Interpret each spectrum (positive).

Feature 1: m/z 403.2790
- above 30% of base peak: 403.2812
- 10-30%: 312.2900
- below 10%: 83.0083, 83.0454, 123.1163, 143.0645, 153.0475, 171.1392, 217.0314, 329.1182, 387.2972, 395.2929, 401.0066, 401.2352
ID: Ion formula probably C23H40NaO4+. This scan alone may not settle the call. tR 436 s.

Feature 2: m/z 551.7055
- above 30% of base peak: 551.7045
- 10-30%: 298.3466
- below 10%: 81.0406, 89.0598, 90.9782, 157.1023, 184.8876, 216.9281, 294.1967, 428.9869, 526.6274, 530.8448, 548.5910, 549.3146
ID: Fragments with one fitting formula: 89.0598 C4H9O2+. tR 524 s.

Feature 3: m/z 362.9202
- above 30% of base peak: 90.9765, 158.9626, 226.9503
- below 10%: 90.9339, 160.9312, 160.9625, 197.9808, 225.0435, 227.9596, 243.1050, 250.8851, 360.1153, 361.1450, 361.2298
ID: Likely inorganic or metal-containing ion. (p = 0.80). tR 569 s.

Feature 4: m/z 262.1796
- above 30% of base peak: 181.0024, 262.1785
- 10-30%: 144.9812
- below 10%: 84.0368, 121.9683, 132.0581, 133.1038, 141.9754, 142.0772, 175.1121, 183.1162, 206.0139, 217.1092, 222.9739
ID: Ion formula probably C16H24NO2+. tR 662 s.

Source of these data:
Sample origin: Homo sapiens
Acquired on: maXis
Material: feces
Project: Danone fermentation study
Keywords: fecal, fermentation, fermented foods
